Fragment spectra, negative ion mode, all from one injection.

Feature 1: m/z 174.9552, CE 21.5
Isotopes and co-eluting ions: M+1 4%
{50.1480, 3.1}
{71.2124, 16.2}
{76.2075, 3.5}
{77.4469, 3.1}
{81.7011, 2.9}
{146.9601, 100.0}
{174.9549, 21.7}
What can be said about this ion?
Reads as inorganic or metal-containing ion. This scan alone may not settle the call. Elutes at 850 s.

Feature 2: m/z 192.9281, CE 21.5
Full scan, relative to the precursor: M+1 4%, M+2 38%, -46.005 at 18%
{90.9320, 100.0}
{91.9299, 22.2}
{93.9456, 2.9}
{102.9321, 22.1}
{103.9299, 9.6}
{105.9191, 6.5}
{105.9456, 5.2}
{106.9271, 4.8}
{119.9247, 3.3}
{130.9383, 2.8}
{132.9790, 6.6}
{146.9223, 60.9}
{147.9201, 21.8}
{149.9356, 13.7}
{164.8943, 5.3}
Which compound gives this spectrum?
Reads as inorganic or metal-containing ion. Elutes at 852 s.

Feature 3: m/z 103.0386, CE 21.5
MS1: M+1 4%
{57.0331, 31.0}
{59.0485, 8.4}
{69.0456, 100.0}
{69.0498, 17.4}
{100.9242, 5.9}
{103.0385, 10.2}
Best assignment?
Mass differences fit H2S to 69.0498, CH2O2 to 57.0331. Elutes at 853 s.

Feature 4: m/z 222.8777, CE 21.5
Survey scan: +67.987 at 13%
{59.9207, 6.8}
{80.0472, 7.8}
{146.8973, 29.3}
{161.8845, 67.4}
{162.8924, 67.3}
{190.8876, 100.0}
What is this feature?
Reads as inorganic or metal-containing ion. Elutes at 854 s.

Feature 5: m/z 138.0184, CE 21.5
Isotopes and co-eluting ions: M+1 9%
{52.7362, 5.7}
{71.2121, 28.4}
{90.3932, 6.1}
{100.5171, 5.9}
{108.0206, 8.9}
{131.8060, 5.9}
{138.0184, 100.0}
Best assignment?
Reads as inorganic or metal-containing ion. This scan alone may not settle the call. Elutes at 854 s.

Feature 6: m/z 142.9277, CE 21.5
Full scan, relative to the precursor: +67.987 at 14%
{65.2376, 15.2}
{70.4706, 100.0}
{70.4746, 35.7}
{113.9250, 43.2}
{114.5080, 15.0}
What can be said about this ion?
Reads as inorganic or metal-containing ion. This scan alone may not settle the call. Elutes at 854 s.

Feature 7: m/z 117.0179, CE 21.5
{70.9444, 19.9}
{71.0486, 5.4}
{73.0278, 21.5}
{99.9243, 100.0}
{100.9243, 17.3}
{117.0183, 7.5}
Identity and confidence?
Reads as inorganic or metal-containing ion. The spectrum may be mixed. Elutes at 857 s.

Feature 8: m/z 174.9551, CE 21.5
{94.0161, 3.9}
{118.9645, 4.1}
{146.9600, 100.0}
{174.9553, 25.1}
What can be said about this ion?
Reads as inorganic or metal-containing ion. This scan alone may not settle the call. Elutes at 860 s.

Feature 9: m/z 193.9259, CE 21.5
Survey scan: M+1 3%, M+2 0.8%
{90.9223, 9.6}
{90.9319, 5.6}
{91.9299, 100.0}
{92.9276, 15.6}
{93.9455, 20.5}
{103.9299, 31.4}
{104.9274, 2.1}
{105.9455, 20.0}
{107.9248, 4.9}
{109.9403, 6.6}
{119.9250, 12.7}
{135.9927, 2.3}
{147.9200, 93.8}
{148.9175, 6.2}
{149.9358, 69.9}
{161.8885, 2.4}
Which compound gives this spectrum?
Reads as inorganic or metal-containing ion. Elutes at 861 s.

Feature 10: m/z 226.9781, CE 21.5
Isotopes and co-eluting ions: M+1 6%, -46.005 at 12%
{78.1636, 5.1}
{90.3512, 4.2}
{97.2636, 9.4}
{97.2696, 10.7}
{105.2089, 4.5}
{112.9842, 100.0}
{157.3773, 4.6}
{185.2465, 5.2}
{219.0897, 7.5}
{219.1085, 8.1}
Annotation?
Reads as inorganic or metal-containing ion. This scan alone may not settle the call. Elutes at 862 s.

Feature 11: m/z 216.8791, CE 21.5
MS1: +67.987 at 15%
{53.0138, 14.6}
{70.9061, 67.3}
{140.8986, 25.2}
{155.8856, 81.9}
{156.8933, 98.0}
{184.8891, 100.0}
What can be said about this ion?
Reads as inorganic or metal-containing ion. Elutes at 862 s.

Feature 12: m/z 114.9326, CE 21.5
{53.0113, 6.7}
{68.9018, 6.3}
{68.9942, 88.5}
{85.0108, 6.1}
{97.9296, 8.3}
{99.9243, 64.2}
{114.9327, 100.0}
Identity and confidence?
Reads as inorganic or metal-containing ion. This scan alone may not settle the call. The spectrum may be mixed. Elutes at 863 s.

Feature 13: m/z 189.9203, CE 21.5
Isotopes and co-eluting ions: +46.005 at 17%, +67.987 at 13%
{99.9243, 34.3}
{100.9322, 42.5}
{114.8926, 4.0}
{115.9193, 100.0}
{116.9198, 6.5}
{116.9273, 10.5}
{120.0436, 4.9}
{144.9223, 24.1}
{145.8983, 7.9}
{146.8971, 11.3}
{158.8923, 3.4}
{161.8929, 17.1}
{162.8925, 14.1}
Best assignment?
Reads as inorganic or metal-containing ion. Elutes at 863 s.

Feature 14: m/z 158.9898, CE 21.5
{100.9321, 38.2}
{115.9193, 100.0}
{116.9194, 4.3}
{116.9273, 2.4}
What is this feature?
Reads as inorganic or metal-containing ion. The spectrum may be mixed. Elutes at 864 s.

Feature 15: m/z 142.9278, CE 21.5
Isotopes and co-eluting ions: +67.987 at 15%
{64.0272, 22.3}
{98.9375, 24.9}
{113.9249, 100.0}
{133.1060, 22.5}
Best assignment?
Reads as inorganic or metal-containing ion. Elutes at 865 s.

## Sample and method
Organism or sample type: Solanum lycopersicum
MS platform: Thermo Q Exactive Plus Orbitrap
Sample metadata: method: C30 reversed phase, negative mode; strain: Moneymaker; treatment: control (no waterlogging); material: roots; extract: isopropanol/chloroform/methanol lipid extraction; chromatography: Reversed phase; Thermo Accucore C30 (150 x 2.1mm,2.6um)
Dataset: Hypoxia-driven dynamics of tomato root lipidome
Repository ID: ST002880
